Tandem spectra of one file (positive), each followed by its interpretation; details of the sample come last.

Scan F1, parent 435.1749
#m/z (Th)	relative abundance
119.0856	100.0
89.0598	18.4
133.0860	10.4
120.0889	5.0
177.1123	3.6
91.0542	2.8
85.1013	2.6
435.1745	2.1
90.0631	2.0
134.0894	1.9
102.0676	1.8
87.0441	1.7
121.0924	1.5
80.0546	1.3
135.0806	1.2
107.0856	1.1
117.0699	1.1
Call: By mass alone: 133.0860 C6H13O3+, 119.0856 C9H11+, 89.0598 C4H9O2+. Possible markers: 89.0598 (polyethylene glycol unit). No formula scored well. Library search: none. RT 5.4 min.

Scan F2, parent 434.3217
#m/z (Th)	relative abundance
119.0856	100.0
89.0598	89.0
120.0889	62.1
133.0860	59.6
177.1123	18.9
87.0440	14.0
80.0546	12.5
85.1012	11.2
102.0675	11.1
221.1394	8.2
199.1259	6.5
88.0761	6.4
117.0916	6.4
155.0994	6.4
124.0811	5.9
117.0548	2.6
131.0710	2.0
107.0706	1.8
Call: By mass alone: 133.0860 C6H13O3+, 119.0856 C9H11+, 89.0598 C4H9O2+, 88.0761 C4H10NO+, 87.0440 C4H7O2+, 85.1012 C6H13+. Possible markers: 133.0860 (polyethylene glycol unit), 89.0598 (polyethylene glycol unit). No formula scored well. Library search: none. RT 5.4 min.

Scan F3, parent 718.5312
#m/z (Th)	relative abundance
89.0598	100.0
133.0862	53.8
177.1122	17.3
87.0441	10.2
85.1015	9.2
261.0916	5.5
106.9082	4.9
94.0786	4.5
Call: Tentatively CCCCCCCCCCCOCCOCCOCCOCCOCCOCCOCCOCCOCCOCCOCCOCCO or a related isomer (C35H72O13, [M+NH4]+). Class: Organooxygen compounds. RT 5.4 min.
Ranked candidates for C35H72O13 [M+NH4]+: 66% CCCCCCCCCCCOCCOCCOCCOCCOCCOCCOCCOCCOCCOCCOCCOCCO; 34% other
Peaks: 85.1015 C6H13+; 87.0441 C4H7O2+; 89.0598 C4H9O2+; 133.0862 C6H13O3+; 177.1122 C8H17O4+

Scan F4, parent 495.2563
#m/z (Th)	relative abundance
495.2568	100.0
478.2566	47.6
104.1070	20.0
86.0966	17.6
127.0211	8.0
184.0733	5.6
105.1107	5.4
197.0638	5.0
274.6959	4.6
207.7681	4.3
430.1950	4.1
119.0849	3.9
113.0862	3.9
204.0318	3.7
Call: By mass alone: 104.1070 C5H14NO+, 86.0966 C5H12N+. Possible markers: 104.1070 (choline). No formula scored well. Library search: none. RT 5.4 min.

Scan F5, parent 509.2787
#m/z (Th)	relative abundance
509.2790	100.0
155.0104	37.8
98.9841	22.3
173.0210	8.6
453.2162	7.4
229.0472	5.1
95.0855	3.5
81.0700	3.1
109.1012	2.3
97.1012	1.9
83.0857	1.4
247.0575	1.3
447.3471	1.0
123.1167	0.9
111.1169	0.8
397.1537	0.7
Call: Ion formula probably C29H43NaO4P+. Another ion of the same compound would help confirm this. RT 5.9 min.

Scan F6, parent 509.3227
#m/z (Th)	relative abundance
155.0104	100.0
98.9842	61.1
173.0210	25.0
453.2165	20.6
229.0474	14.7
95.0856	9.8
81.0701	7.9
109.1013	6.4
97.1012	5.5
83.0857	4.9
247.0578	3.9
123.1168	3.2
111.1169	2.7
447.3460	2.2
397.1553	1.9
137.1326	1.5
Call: A weak lead: LPG O-19:2, C25H49O8P, [M+H]+. RT 5.9 min.
Peaks: 81.0701 C6H9+; 83.0857 C6H11+; 95.0856 C7H11+; 97.1012 C7H13+; 98.9842 H4O4P+; 109.1013 C8H13+; 155.0104 C3H8O5P+; 173.0210 C3H10O6P+; 229.0474 C6H14O7P+

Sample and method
Source: Homo sapiens
MS platform: Q Exactive
Run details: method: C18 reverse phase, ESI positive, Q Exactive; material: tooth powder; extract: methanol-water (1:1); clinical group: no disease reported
Study: phase2 1000 teeth
